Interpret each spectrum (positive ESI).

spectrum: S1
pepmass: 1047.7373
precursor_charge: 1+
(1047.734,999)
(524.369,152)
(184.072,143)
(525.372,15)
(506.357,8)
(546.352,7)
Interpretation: Best ion formula, uncertain: C52H109N2O14P2+.

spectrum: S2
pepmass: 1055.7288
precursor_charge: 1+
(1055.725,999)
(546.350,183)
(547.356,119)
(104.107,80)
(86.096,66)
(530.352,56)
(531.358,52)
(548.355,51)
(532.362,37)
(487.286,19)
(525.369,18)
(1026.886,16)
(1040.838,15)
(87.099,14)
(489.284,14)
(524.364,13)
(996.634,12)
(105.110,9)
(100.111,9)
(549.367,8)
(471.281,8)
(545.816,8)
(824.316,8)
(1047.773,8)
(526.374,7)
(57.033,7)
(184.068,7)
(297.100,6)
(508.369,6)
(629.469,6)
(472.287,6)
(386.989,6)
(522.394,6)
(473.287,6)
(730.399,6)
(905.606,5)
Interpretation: Small ions: 104.107 C5H14NO+, 86.096 C5H12N+. Possible markers: 104.107 (choline), 86.096 (leucine or isoleucine immonium). No formula scored well. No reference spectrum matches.

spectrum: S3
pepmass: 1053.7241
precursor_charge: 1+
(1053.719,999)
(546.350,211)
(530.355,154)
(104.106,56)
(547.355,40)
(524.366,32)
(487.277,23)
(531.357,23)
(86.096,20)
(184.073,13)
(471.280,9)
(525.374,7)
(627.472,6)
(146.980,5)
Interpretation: Small ions: 104.106 C5H14NO+, 86.096 C5H12N+. Possible markers: 104.106 (choline). No formula scored well. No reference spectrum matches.

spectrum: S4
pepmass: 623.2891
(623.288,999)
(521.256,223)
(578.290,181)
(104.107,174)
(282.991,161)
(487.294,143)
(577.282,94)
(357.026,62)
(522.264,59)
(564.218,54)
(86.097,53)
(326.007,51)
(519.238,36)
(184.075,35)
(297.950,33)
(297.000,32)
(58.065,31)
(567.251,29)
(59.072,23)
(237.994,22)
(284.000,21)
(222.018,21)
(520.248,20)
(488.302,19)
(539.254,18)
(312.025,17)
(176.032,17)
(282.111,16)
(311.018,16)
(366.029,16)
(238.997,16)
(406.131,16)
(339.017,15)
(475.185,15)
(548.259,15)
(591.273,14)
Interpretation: Mass differences fit CH2O2 to 577.282. Small ions: 104.107 C5H14NO+, 58.065 C3H8N+. Possible markers: 104.107 (choline). No formula scored well. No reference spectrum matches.

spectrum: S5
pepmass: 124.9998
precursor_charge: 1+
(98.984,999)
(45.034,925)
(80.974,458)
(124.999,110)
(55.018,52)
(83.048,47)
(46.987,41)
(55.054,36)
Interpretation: Ion C2H6O4P+, likely [M+H]+ of C2H5O4P; structure open.
Possible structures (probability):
O=P1(O)OCCO1 as [M+H]+, p=0.39
2-Hydroxyethyl phosphate, O=P(O)(O)OCCO as [M+H-H2O]+, p=0.08
none of these, p=0.53
Peak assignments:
45.034 C2H5O+ (loss of HPO3)
80.974 H2O3P+ (loss of C2H4O)
98.984 H4O4P+ (loss of C2H2)
124.999 C2H6O4P+ (precursor)

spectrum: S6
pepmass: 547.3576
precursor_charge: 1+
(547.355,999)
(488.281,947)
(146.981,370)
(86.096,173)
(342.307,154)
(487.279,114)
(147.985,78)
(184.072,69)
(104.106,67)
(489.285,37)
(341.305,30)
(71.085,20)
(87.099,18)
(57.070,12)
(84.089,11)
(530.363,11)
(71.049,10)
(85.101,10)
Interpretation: Small ions: 104.106 C5H14NO+, 86.096 C5H12N+. No formula scored well. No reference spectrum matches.

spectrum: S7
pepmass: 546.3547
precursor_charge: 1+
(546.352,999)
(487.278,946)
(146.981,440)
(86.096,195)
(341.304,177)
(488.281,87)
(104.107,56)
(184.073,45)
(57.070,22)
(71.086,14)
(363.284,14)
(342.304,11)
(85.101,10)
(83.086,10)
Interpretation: Ion C26H54NNaO7P+, likely [M+Na]+ of C26H54NO7P; structure open. Class: Glycerophospholipids.
Peak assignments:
86.096 C5H12N+
104.107 C5H14NO+
146.981 C2H5NaO4P+
341.304 C21H41O3+
487.278 C23H45NaO7P+ (loss of C3H9N)
546.352 C26H54NNaO7P+ (precursor)

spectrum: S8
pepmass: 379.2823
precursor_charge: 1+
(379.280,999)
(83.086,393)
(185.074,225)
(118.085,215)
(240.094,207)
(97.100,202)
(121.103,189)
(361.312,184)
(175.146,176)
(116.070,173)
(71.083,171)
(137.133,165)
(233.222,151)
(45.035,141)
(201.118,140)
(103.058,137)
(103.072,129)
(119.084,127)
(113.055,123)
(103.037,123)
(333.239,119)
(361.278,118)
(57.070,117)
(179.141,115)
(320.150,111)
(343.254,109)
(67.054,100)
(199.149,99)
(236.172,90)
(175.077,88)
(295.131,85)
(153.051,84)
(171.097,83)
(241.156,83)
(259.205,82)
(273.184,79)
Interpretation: Mass differences fit C2H6O to 333.239. Small ions: 118.085 C5H12NO2+, 116.070 C5H10NO2+, 83.086 C6H11+, 67.054 C5H7+, 57.070 C4H9+. No formula scored well. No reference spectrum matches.

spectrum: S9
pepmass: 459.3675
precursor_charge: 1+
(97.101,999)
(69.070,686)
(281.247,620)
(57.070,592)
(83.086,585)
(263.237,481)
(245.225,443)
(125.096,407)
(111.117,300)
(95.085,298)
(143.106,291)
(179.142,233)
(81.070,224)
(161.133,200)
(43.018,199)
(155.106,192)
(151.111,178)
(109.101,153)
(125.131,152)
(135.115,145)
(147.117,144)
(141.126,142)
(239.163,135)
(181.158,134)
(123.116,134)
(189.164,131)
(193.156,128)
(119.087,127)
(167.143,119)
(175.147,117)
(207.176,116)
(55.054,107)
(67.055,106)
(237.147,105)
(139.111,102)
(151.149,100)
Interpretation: Best ion formula, uncertain: C26H51O6+.
Peak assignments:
43.018 C2H3O+
55.054 C4H7+
57.070 C4H9+
69.070 C5H9+
81.070 C6H9+
83.086 C6H11+
95.085 C7H11+
97.101 C7H13+
109.101 C8H13+
111.117 C8H15+
123.116 C9H15+
125.096 C8H13O+
139.111 C9H15O+
143.106 C8H15O2+
147.117 C11H15+
151.111 C10H15O+
151.149 C11H19+
155.106 C9H15O2+
161.133 C12H17+
167.143 C11H19O+
175.147 C13H19+
179.142 C12H19O+
181.158 C12H21O+
189.164 C14H21+
237.147 C14H21O3+
239.163 C14H23O3+
281.247 C18H33O2+

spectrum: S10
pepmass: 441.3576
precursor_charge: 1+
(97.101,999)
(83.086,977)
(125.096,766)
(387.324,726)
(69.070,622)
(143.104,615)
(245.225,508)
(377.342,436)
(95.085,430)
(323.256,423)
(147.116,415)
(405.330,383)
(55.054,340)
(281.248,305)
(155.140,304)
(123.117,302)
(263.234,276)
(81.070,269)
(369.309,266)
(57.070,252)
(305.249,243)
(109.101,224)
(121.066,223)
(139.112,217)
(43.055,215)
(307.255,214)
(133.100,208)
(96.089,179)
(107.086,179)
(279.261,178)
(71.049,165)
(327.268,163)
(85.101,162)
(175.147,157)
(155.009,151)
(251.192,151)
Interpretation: Best ion formula, uncertain: C26H49O5+.
Peak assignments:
55.054 C4H7+
57.070 C4H9+
69.070 C5H9+
71.049 C4H7O+
81.070 C6H9+
83.086 C6H11+
85.101 C6H13+
95.085 C7H11+
97.101 C7H13+
107.086 C8H11+
109.101 C8H13+
123.117 C9H15+
125.096 C8H13O+
139.112 C9H15O+
147.116 C11H15+
175.147 C13H19+
281.248 C18H33O2+
327.268 C23H35O+
377.342 C25H45O2+ (loss of CH2O2 + H2O)
387.324 C26H43O2+ (loss of 3 H2O)

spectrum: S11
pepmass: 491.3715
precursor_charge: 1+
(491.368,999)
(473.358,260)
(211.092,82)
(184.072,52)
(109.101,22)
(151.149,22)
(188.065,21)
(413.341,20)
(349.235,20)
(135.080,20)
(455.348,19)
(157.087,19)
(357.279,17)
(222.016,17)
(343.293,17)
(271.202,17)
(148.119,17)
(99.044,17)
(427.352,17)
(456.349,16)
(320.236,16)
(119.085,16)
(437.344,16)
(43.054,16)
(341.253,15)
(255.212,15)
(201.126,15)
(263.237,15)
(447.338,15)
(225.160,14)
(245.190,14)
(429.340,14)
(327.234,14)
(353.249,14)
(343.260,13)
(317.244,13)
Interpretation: Small ions: 135.080 C9H11O+, 119.085 C9H11+, 109.101 C8H13+, 99.044 C5H7O2+, 43.054 C3H7+. No formula scored well. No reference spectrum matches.

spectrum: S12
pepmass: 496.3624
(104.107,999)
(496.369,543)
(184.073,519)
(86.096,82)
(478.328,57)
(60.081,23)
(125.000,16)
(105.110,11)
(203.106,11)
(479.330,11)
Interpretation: Small ions: 104.107 C5H14NO+, 86.096 C5H12N+. Possible markers: 104.107 (choline). No formula scored well. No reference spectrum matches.

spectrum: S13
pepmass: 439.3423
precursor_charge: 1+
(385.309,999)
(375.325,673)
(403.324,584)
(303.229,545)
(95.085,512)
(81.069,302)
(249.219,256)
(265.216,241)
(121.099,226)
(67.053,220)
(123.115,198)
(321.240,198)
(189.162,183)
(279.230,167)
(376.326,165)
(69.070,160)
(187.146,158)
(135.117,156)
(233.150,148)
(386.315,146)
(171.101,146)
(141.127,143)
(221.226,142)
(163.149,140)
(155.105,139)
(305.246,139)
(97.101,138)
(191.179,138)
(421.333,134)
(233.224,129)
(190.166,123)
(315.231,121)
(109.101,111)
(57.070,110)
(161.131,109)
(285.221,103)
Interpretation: Best ion formula, uncertain: C26H47O5+.
Peak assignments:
57.070 C4H9+
67.053 C5H7+
69.070 C5H9+
81.069 C6H9+
95.085 C7H11+
97.101 C7H13+
109.101 C8H13+
135.117 C10H15+
141.127 C9H17O+
171.101 C9H15O3+
191.179 C14H23+
221.226 C16H29+
265.216 C17H29O2+
279.230 C18H31O2+
305.246 C20H33O2+
375.325 C25H43O2+ (loss of CH2O2 + H2O)
385.309 C26H41O2+ (loss of 3 H2O)
386.315 C26H42O2+•

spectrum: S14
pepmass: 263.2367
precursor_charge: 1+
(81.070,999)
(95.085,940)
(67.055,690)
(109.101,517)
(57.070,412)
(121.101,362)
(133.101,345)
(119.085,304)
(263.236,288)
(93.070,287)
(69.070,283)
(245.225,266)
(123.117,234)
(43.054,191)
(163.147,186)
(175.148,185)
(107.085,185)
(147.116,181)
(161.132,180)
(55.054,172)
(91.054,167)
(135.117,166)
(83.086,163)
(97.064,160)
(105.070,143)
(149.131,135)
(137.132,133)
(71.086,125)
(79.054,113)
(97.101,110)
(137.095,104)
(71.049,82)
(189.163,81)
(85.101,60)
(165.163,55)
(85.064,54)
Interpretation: Ion formula C18H31O+; adduct and structure open.
Peak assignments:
43.054 C3H7+
55.054 C4H7+
57.070 C4H9+
67.055 C5H7+
69.070 C5H9+
71.049 C4H7O+
71.086 C5H11+
79.054 C6H7+
81.070 C6H9+
83.086 C6H11+
85.064 C5H9O+
85.101 C6H13+
91.054 C7H7+
93.070 C7H9+
95.085 C7H11+
97.064 C6H9O+
97.101 C7H13+
105.070 C8H9+
107.085 C8H11+
109.101 C8H13+
119.085 C9H11+
121.101 C9H13+
123.117 C9H15+
133.101 C10H13+
135.117 C10H15+
137.095 C9H13O+
137.132 C10H17+
147.116 C11H15+
161.132 C12H17+
163.147 C12H19+
165.163 C12H21+ (loss of C6H10O)
175.148 C13H19+ (loss of C5H12O)
189.163 C14H21+ (loss of C4H10O)
245.225 C18H29+ (loss of H2O)
263.236 C18H31O+ (precursor)

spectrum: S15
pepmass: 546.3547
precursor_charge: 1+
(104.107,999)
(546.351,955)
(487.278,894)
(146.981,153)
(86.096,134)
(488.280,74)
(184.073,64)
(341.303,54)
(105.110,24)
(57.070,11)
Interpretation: Ion C26H54NNaO7P+, likely [M+Na]+ of C26H54NO7P; structure open.
Peak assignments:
86.096 C5H12N+
104.107 C5H14NO+
146.981 C2H5NaO4P+
341.303 C21H41O3+
487.278 C23H45NaO7P+ (loss of C3H9N)
546.351 C26H54NNaO7P+ (precursor)

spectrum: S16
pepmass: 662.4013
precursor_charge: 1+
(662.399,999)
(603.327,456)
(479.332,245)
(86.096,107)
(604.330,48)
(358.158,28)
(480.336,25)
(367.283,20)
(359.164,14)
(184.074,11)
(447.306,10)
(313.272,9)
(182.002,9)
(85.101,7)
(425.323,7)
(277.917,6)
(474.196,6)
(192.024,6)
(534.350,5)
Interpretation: Mass differences fit C3H9N to 603.327. Small ions: 86.096 C5H12N+. No formula scored well. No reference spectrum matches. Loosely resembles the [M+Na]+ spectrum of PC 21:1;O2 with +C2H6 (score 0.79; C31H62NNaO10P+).

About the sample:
Organism or sample type: Homo sapiens
Mass spectrometer: 6545 Q-TOF LC/MS
Title: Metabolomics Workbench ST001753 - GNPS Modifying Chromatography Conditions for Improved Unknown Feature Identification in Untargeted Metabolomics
Tags: GNPS
